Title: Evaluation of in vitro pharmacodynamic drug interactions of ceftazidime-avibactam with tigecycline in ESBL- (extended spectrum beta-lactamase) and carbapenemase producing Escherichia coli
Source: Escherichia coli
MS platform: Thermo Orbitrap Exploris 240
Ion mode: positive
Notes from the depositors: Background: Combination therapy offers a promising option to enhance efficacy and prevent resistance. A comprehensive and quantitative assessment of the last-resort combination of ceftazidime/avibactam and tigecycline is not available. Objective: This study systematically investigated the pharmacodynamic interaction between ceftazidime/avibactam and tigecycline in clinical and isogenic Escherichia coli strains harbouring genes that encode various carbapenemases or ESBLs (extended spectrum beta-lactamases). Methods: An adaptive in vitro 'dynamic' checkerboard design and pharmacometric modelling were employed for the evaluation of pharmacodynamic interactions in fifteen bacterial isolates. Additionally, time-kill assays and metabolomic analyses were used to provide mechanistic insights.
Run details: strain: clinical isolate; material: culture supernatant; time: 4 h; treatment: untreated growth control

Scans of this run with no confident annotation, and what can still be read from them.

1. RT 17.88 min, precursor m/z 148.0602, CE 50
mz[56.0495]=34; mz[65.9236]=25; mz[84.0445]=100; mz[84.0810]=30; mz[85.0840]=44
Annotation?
[M+H]+ of C5H9NO4; a weak lead is glutamic acid, NC(CCC(=O)O)C(=O)O or something close to it. Estimated probability 0.53. The spectrum may be mixed.
Peak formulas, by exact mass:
- m/z 56.0495 C3H6N+ (loss of C2H4O4)
- m/z 84.0445 C4H6NO+ (loss of CH2O2 + H2O)
Candidates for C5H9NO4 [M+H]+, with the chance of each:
- 0.48 glutamic acid, NC(CCC(=O)O)C(=O)O
- 0.09 4-Hydroxyglutamate semialdehyde, NC(CC(O)C=O)C(=O)O
- 0.04 2-amino-3-(3-hydroxyoxiran-2-yl)propanoic acid, NC(CC1OC1O)C(=O)O
- 0.39 not listed

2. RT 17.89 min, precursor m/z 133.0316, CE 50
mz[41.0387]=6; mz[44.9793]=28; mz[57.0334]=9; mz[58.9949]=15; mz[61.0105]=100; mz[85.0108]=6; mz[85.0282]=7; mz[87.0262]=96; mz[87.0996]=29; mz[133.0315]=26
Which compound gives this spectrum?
Ion C5H9O2S+, likely [M+H]+ of C5H8O2S; structure open. Estimated probability 0.73. The spectrum may be mixed.
Peak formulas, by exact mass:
- m/z 41.0387 C3H5+ (loss of C2H4O2S)
- m/z 44.9793 CHS+ (loss of C4H8O2)
- m/z 57.0334 C3H5O+ (loss of C2H4OS)
- m/z 58.9949 C2H3S+ (loss of C3H6O2)
- m/z 61.0105 C2H5S+ (loss of C3H4O2)
- m/z 85.0108 C4H5S+ (loss of CH4O2)
- m/z 85.0282 C4H5O2+ (loss of CH4S)
- m/z 87.0262 C4H7S+ (loss of CH2O2)
- m/z 133.0315 precursor
Candidates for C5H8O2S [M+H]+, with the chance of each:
- 0.19 3-methylsulfanyloxolan-2-one, CSC1CCOC1=O
- 0.81 not listed

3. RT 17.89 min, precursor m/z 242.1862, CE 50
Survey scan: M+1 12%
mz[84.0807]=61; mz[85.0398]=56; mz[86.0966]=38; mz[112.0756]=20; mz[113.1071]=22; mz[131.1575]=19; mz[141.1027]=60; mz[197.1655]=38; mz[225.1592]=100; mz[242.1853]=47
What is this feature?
Ion C12H24N3O2+, likely [M+H]+ of C12H23N3O2; structure open. Estimated probability 0.74.
Peak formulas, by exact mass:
- m/z 84.0807 C5H10N+
- m/z 85.0398 C3H5N2O+
- m/z 86.0966 C5H12N+
- m/z 112.0756 C6H10NO+
- m/z 113.1071 C6H13N2+
- m/z 141.1027 C7H13N2O+
- m/z 197.1655 C11H21N2O+ (loss of CH3NO)
- m/z 225.1592 C12H21N2O2+ (loss of NH3)
- m/z 242.1853 precursor
Candidates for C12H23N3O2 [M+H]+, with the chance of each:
- 0.34 3-(4-aminobutyl)-6-(2-methylpropyl)piperazine-2,5-dione, CC(C)CC1NC(=O)C(CCCCN)NC1=O
- 0.12 3-(4-aminobutyl)-6-[(2S)-butan-2-yl]piperazine-2,5-dione, CCC(C)C1NC(=O)C(CCCCN)NC1=O (in silico)
- 0.54 not listed

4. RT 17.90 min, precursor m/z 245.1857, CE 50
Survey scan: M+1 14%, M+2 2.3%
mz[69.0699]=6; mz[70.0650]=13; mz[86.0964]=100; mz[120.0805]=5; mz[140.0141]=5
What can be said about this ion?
[M+H]+ of C12H24N2O3; a weak lead is H-Leu-Ile-OH, CCC(C)C(NC(=O)C(N)CC(C)C)C(=O)O or something close to it. Likely class: Carboxylic acids and derivatives. Estimated probability 0.58.
Peak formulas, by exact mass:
- m/z 69.0699 C5H9+
- m/z 70.0650 C4H8N+
- m/z 86.0964 C5H12N+
- m/z 120.0805 C8H10N+

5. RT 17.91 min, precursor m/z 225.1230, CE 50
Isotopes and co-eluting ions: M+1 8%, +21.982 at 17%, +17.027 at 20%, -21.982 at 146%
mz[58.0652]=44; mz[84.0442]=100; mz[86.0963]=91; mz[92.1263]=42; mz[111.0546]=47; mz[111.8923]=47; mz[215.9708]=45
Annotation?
Best ion formula, uncertain: C11H17N2O3+. Estimated probability 0.73.
Peak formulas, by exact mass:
- m/z 58.0652 C3H8N+
- m/z 84.0442 C4H6NO+
- m/z 86.0963 C5H12N+
- m/z 111.0546 C5H7N2O+

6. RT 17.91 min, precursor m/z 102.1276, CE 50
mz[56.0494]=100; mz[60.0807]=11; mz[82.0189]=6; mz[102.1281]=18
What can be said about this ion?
Ion C6H16N+, likely [M+H]+ of C6H15N; structure open. The spectrum may be mixed.

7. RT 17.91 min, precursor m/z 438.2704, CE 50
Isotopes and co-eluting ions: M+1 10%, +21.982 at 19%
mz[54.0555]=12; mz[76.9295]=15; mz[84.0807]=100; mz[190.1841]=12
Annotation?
[M+H]+ of C21H35N5O5; a weak lead is Lysyl-tyrosyl-lysine acetate, NCCCCC(N)C(=O)NC(Cc1ccc(O)cc1)C(=O)NC(CCCCN)C(=O)O or something close to it. Estimated probability 0.56.
Peak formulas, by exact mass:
- m/z 84.0807 C5H10N+
Candidates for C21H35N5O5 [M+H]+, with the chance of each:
- 0.56 Lysyl-tyrosyl-lysine acetate, NCCCCC(N)C(=O)NC(Cc1ccc(O)cc1)C(=O)NC(CCCCN)C(=O)O
- 0.44 not listed

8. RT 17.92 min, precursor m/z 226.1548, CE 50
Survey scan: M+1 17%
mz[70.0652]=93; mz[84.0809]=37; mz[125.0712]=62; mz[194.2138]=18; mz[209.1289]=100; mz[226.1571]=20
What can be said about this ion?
Ion C11H20N3O2+, likely [M+H]+ of C11H19N3O2; structure open. Estimated probability 0.81.
Peak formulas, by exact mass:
- m/z 70.0652 C4H8N+
- m/z 84.0809 C5H10N+
- m/z 125.0712 C6H9N2O+
- m/z 209.1289 C11H17N2O2+ (loss of NH3)
- m/z 226.1571 precursor
Candidates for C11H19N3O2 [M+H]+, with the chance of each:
- 0.30 NCCCCC1NC(=O)C2CCCN2C1=O
- 0.70 not listed

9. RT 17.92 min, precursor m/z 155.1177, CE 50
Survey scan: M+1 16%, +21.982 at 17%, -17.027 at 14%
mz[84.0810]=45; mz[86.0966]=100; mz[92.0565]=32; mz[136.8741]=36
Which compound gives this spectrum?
Ion C8H15N2O+, likely [M+H]+ of C8H14N2O; structure open. Estimated probability 0.72.
Peak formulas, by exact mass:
- m/z 84.0810 C5H10N+ (loss of C3H5NO)
- m/z 86.0966 C5H12N+ (loss of C3H3NO)

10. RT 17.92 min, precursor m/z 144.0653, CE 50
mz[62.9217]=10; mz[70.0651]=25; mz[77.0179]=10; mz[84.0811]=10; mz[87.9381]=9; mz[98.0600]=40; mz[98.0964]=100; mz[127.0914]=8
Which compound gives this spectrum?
Ion C6H10NO3+, likely [M+H]+ of C6H9NO3; structure open. Some main peaks are unassigned, so the spectrum may be mixed. The spectrum may be mixed.

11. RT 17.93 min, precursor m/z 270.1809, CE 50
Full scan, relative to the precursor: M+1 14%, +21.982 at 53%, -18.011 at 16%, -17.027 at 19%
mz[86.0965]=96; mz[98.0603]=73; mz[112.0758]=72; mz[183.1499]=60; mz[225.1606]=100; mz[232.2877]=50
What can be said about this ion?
Best ion formula, uncertain: C13H24N3O3+. Estimated probability 0.73.
Peak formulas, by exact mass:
- m/z 86.0965 C5H12N+
- m/z 98.0603 C5H8NO+
- m/z 112.0758 C6H10NO+
- m/z 183.1499 C10H19N2O+ (loss of C3H5NO2)
Candidates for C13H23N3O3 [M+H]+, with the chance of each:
- 0.13 CC(=O)N1CCC(C(=O)N(C)C(C(N)=O)C(C)C)C1
- 0.87 not listed

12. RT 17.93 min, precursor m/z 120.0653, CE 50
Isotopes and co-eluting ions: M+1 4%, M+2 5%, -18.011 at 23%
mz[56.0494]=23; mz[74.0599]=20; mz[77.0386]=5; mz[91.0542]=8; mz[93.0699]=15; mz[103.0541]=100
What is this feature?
The ion is C4H10NO3+.

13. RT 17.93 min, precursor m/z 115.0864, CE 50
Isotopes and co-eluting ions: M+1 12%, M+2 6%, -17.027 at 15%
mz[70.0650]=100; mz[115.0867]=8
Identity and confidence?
Ion C5H11N2O+, likely [M+H]+ of C5H10N2O; structure open. Estimated probability 0.83.
Peak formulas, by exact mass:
- m/z 70.0650 C4H8N+ (loss of CH3NO)
- m/z 115.0867 precursor
Candidates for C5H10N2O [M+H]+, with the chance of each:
- 0.32 prolinamide, NC(=O)C1CCCN1
- 0.68 not listed

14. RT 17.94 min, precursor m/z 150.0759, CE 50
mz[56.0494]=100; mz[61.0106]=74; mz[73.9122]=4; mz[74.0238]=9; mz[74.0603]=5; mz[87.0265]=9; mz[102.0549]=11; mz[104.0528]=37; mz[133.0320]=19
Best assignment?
Ion C5H12NO4+, likely [M+H]+ of C5H11NO4; structure open. Some main peaks are unassigned, so the spectrum may be mixed. The spectrum may be mixed.

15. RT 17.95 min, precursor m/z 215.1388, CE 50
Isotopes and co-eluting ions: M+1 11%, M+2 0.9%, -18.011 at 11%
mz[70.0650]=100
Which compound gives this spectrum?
[M+H]+ of C10H18N2O3; probably H-Pro-Val-OH, CC(C)C(NC(=O)C1CCCN1)C(=O)O or a near isomer. Estimated probability 0.78.
Peak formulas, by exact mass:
- m/z 70.0650 C4H8N+
Candidates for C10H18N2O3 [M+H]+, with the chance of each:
- 0.78 H-Pro-Val-OH, CC(C)C(NC(=O)C1CCCN1)C(=O)O
- 0.22 not listed

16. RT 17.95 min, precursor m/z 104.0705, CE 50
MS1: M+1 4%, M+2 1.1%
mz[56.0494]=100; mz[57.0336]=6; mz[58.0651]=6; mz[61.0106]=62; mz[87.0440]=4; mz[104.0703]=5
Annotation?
Ion C4H10NO2+, likely [M+H]+ of C4H9NO2; structure open. Estimated probability 0.86.
Peak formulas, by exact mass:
- m/z 56.0494 C3H6N+ (loss of CH4O2)
- m/z 57.0336 C3H5O+ (loss of CH5NO)
- m/z 58.0651 C3H8N+ (loss of CH2O2)
- m/z 87.0440 C4H7O2+ (loss of NH3)
- m/z 104.0703 precursor
Candidates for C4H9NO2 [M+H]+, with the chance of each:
- 0.11 (3-aminooxetan-3-yl)methanol, NC1(CO)COC1
- 0.89 not listed

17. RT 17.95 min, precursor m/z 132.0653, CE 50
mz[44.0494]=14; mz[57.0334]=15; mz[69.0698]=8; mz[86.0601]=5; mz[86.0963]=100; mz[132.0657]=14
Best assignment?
The ion is C5H10NO3+. Some main peaks are unassigned, so the spectrum may be mixed. The spectrum may be mixed.

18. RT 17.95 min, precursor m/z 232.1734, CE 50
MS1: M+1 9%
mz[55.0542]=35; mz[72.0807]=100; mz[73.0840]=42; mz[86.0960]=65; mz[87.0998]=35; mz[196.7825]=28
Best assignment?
[M+H]+ of C11H22N2O3; a weak lead is ValylIsoleucine, CCC(C)C(NC(=O)C(N)C(C)C)C(=O)O or something close to it. The selected precursor is its M+1 isotope peak. Estimated probability 0.51.

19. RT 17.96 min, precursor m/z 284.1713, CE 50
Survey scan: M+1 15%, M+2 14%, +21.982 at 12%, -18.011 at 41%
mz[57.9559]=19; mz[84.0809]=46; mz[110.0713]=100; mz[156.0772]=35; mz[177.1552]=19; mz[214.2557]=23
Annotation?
[M+H]+ of C12H21N5O3; a weak lead is lysylhistidine, NCCCCC(N)C(=O)NC(Cc1cnc[nH]1)C(=O)O or something close to it. Estimated probability 0.69.
Peak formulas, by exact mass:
- m/z 84.0809 C5H10N+
- m/z 110.0713 C5H8N3+
- m/z 156.0772 C6H10N3O2+
Candidates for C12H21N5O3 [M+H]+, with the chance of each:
- 0.69 lysylhistidine, NCCCCC(N)C(=O)NC(Cc1cnc[nH]1)C(=O)O
- 0.31 not listed

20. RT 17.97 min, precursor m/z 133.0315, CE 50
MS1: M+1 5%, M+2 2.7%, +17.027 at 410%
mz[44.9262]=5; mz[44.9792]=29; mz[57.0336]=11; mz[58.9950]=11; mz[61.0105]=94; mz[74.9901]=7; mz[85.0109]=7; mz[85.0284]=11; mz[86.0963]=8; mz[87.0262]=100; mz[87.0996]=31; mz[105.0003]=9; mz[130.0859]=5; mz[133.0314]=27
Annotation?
Ion C5H9O2S+, likely [M+H]+ of C5H8O2S; structure open. Estimated probability 0.73.
Peak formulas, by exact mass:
- m/z 44.9792 CHS+ (loss of C4H8O2)
- m/z 57.0336 C3H5O+ (loss of C2H4OS)
- m/z 58.9950 C2H3S+ (loss of C3H6O2)
- m/z 61.0105 C2H5S+ (loss of C3H4O2)
- m/z 74.9901 C2H3OS+ (loss of C3H6O)
- m/z 85.0109 C4H5S+ (loss of CH4O2)
- m/z 85.0284 C4H5O2+ (loss of CH4S)
- m/z 87.0262 C4H7S+ (loss of CH2O2)
- m/z 105.0003 C3H5O2S+ (loss of C2H4)
- m/z 133.0314 precursor
Candidates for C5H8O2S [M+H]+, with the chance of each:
- 0.19 3-methylsulfanyloxolan-2-one, CSC1CCOC1=O
- 0.81 not listed

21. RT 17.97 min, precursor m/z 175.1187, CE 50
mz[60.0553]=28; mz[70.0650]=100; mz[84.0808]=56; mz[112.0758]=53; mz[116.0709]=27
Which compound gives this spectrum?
[M+H]+ of C6H14N4O2, probably Arginine, NC(N)=NCCCC(N)C(=O)O. Estimated probability 0.75. The spectrum may be mixed.
Peak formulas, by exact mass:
- m/z 70.0650 C4H8N+
- m/z 84.0808 C5H10N+ (loss of CH5N3O2)
- m/z 116.0709 C5H10NO2+ from *CCCC(N)C(=O)O
Candidates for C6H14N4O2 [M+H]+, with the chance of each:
- 0.75 Arginine, NC(N)=NCCCC(N)C(=O)O
- 0.25 not listed

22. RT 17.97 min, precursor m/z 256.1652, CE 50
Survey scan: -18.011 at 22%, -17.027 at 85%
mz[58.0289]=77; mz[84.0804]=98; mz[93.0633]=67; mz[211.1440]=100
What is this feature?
Best ion formula, uncertain: C12H22N3O3+. Estimated probability 0.79.
Peak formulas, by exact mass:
- m/z 58.0289 C2H4NO+
- m/z 84.0804 C5H10N+
- m/z 211.1440 C11H19N2O2+ (loss of CH3NO)
Candidates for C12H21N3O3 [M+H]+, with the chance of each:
- 0.37 Pyrrolysine, CC1CC=NC1C(=O)NCCCCC(N)C(=O)O
- 0.63 not listed

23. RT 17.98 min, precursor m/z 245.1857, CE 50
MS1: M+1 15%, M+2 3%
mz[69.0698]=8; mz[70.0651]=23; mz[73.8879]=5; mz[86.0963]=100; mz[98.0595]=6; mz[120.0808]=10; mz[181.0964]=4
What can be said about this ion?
[M+H]+ of C12H24N2O3; a weak lead is H-Leu-Ile-OH, CCC(C)C(NC(=O)C(N)CC(C)C)C(=O)O or something close to it. Likely class: Carboxylic acids and derivatives. Estimated probability 0.57.
Peak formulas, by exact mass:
- m/z 69.0698 C5H9+
- m/z 70.0651 C4H8N+
- m/z 86.0963 C5H12N+
- m/z 98.0595 C5H8NO+
- m/z 120.0808 C8H10N+

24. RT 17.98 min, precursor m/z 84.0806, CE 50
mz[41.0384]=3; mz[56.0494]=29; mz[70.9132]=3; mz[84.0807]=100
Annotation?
Ion C5H10N+, likely [M+H]+ of C5H9N; structure open. Estimated probability 0.84.
Peak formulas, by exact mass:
- m/z 41.0384 C3H5+ (loss of C2H5N)
- m/z 56.0494 C3H6N+ (loss of C2H4)
- m/z 84.0807 precursor
Candidates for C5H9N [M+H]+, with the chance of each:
- 0.07 2-Methylbutyronitrile, CCC(C)C#N
- 0.03 1-methyl-1-azaspiro[2.2]pentane, CN1CC12CC2
- 0.90 not listed

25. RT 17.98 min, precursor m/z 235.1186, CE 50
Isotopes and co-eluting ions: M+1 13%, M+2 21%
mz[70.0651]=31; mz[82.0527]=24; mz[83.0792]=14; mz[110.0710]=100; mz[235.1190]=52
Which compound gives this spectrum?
[M+H]+ of C11H14N4O2; best candidate, uncertain: Cyclo(his-pro), O=C1C(Cc2cnc[nH]2)N=C(O)C2CCCN12. Estimated probability 0.61.
Peak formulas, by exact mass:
- m/z 70.0651 C4H8N+
- m/z 110.0710 C5H8N3+
- m/z 235.1190 precursor
Candidates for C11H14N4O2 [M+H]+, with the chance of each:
- 0.61 Cyclo(his-pro), O=C1C(Cc2cnc[nH]2)N=C(O)C2CCCN12
- 0.39 not listed
